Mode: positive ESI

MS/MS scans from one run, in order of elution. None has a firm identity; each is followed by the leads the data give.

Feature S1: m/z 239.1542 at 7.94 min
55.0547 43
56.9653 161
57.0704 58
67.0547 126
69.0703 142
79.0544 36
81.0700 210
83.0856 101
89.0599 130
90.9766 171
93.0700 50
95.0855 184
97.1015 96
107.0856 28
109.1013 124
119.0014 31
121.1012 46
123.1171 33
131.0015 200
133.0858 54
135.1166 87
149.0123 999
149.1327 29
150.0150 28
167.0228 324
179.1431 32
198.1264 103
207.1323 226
By mass alone: 95.0855 C7H11+, 89.0599 C4H9O2+, 81.0700 C6H9+, 69.0703 C5H9+, 67.0547 C5H7+.

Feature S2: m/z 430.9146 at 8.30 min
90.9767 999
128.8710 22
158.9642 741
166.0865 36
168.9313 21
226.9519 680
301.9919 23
Likely salt cluster ion: C6H6O12Na7+.

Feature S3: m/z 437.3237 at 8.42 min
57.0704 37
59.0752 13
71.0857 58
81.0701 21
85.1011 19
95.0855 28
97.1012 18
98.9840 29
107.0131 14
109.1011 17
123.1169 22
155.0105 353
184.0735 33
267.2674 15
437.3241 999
By mass alone: 123.1169 C9H15+, 95.0855 C7H11+, 81.0701 C6H9+, 71.0857 C5H11+, 57.0704 C4H9+. Tentative formulas, best first: C24H46NaO5+ 0.17.

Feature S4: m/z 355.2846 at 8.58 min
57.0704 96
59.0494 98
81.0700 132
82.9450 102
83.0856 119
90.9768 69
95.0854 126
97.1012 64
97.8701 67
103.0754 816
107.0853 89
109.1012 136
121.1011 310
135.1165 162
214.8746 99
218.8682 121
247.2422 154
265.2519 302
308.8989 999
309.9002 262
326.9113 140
Assigned ions: 265.2519 C18H33O+, 135.1165 C10H15+, 121.1011 C9H13+, 103.0754 C5H11O2+. Ion formula probably C21H39O4+.

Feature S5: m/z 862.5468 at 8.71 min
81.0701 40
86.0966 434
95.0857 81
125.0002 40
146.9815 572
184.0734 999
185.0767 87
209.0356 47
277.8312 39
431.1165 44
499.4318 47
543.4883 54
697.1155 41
By mass alone: 95.0857 C7H11+, 86.0966 C5H12N+.

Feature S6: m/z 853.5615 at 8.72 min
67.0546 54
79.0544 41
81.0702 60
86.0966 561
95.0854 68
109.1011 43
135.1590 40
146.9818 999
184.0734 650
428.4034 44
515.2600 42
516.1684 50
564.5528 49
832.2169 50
By mass alone: 95.0854 C7H11+, 86.0966 C5H12N+, 81.0702 C6H9+, 67.0546 C5H7+.

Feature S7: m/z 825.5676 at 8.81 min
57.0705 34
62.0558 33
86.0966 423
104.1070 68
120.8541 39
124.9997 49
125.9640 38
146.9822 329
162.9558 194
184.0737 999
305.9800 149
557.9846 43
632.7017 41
By mass alone: 104.1070 C5H14NO+, 86.0966 C5H12N+.

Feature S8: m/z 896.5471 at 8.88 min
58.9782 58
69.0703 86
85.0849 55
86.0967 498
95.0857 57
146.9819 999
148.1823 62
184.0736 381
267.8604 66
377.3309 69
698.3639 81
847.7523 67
By mass alone: 95.0857 C7H11+, 86.0967 C5H12N+, 69.0703 C5H9+.

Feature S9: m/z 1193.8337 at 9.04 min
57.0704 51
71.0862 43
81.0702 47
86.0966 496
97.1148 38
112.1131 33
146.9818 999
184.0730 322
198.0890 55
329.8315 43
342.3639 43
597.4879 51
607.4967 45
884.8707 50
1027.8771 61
By mass alone: 86.0966 C5H12N+, 57.0704 C4H9+.

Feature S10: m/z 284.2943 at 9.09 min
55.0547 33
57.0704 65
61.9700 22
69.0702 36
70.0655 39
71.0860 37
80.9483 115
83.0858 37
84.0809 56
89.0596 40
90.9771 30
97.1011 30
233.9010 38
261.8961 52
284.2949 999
C18H38NO+; most likely C18H37NO as [M+H]+. No structure assigned.

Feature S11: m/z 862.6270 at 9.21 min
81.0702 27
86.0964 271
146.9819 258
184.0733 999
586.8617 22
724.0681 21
Assigned ions: 184.0733 C5H15NO4P+, 86.0964 C5H12N+. C50H89NO8P+; most likely C50H88NO8P as [M+H]+. No structure assigned.
